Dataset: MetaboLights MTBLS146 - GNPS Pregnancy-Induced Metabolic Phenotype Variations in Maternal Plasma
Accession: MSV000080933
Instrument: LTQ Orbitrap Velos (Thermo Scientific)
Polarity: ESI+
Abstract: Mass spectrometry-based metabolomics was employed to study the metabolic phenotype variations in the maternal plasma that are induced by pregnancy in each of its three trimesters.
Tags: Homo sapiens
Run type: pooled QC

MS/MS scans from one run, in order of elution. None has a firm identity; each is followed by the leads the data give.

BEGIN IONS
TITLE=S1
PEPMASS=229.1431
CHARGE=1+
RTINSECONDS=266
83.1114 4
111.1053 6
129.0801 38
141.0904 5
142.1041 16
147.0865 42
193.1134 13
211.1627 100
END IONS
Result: Best ion formula, uncertain: C12H21O4+. A better scan would help confirm this. Some main peaks are unassigned, so the spectrum may be mixed.

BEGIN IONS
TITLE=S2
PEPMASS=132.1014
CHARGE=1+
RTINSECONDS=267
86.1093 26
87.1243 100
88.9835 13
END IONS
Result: Best ion formula, uncertain: C6H14NO2+. Some main peaks are unassigned, so the spectrum may be mixed.

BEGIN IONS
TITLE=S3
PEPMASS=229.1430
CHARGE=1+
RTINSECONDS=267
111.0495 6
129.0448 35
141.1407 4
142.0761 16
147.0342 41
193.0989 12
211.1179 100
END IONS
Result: Best ion formula, uncertain: C12H21O4+. A better scan would help confirm this. Some main peaks are unassigned, so the spectrum may be mixed.

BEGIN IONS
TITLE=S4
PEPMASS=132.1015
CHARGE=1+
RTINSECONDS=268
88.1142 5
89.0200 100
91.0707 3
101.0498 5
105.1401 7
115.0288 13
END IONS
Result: Best ion formula, uncertain: C6H14NO2+. Some main peaks are unassigned, so the spectrum may be mixed.

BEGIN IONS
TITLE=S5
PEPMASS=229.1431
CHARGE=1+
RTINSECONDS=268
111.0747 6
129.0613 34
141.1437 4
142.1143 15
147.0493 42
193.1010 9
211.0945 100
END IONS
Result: Best ion formula, uncertain: C12H21O4+. A better scan would help confirm this. Some main peaks are unassigned, so the spectrum may be mixed.

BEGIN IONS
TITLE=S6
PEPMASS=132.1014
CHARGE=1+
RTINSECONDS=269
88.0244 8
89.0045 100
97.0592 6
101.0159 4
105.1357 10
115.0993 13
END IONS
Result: Best ion formula, uncertain: C6H14NO2+. A better scan would help confirm this. Some main peaks are unassigned, so the spectrum may be mixed.

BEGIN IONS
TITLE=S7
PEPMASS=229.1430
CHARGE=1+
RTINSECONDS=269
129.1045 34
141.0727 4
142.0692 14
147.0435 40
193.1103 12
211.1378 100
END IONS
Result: Best ion formula, uncertain: C12H21O4+. A better scan would help confirm this. Some main peaks are unassigned, so the spectrum may be mixed.

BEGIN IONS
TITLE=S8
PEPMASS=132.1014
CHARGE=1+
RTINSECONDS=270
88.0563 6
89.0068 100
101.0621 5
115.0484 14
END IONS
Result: Best ion formula, uncertain: C6H14NO2+. A better scan would help confirm this. Some main peaks are unassigned, so the spectrum may be mixed.

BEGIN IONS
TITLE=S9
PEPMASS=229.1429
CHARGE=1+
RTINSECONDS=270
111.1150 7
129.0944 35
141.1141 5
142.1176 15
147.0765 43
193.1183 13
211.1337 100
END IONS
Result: Best ion formula, uncertain: C12H21O4+.

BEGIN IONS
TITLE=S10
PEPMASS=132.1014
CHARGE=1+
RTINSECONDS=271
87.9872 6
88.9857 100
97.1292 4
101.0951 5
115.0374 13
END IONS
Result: Best ion formula, uncertain: C6H14NO2+. A better scan would help confirm this. Some main peaks are unassigned, so the spectrum may be mixed.

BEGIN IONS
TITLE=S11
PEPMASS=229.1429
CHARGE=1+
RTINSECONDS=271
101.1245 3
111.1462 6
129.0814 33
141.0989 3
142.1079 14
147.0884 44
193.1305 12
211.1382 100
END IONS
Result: Best ion formula, uncertain: C12H21O4+. A better scan would help confirm this. Some main peaks are unassigned, so the spectrum may be mixed.

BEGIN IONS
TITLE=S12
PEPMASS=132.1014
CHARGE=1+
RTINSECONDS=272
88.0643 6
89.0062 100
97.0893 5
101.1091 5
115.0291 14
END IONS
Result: Best ion formula, uncertain: C6H14NO2+. Some main peaks are unassigned, so the spectrum may be mixed.

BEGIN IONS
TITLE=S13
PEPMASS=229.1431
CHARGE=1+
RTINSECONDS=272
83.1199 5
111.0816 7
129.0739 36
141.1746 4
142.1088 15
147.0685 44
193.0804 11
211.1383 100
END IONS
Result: The ion is C12H21O4+. A better scan would help confirm this. Some main peaks are unassigned, so the spectrum may be mixed.

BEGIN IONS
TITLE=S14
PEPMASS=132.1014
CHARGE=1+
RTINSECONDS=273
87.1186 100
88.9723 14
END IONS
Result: Best ion formula, uncertain: C6H14NO2+. A better scan would help confirm this. Some main peaks are unassigned, so the spectrum may be mixed.

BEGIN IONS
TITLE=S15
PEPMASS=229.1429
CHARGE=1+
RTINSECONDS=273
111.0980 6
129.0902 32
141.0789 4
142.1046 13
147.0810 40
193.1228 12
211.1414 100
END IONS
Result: Ion C12H21O4+, likely [M+H]+ of C12H20O4; structure open. Some main peaks are unassigned, so the spectrum may be mixed.

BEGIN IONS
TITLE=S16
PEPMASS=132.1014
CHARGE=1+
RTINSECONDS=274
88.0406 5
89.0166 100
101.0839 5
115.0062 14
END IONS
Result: Best ion formula, uncertain: C6H14NO2+. A better scan would help confirm this. Some main peaks are unassigned, so the spectrum may be mixed.

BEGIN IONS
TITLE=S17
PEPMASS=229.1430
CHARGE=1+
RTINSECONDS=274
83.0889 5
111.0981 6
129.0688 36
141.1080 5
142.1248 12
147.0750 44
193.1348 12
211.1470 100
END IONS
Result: Best ion formula, uncertain: C12H21O4+. A better scan would help confirm this. Some main peaks are unassigned, so the spectrum may be mixed.

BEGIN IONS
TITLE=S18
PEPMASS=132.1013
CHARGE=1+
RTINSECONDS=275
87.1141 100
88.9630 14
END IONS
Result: Best ion formula, uncertain: C6H14NO2+. A better scan would help confirm this. Some main peaks are unassigned, so the spectrum may be mixed.

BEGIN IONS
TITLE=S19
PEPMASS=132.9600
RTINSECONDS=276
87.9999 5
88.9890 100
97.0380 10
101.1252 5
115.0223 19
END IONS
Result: Reads as inorganic or metal-containing ion. A better scan would help confirm this.

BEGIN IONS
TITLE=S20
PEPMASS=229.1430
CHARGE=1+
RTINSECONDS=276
111.1100 7
129.1052 35
141.0886 4
142.1250 13
147.0807 47 C10H11O+ (loss of C2H10O3)
193.1301 12
211.1312 100 C12H19O3+ (loss of H2O)
211.7811 4
END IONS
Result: Best ion formula, uncertain: C12H21O4+.

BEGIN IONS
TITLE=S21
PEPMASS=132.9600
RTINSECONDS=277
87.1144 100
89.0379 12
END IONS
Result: Reads as inorganic or metal-containing ion. A better scan would help confirm this.

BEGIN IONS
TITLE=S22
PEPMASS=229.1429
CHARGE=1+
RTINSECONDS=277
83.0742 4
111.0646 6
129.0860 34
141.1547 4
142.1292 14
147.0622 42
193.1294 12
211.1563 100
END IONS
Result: Best ion formula, uncertain: C12H21O4+. A better scan would help confirm this. Some main peaks are unassigned, so the spectrum may be mixed.
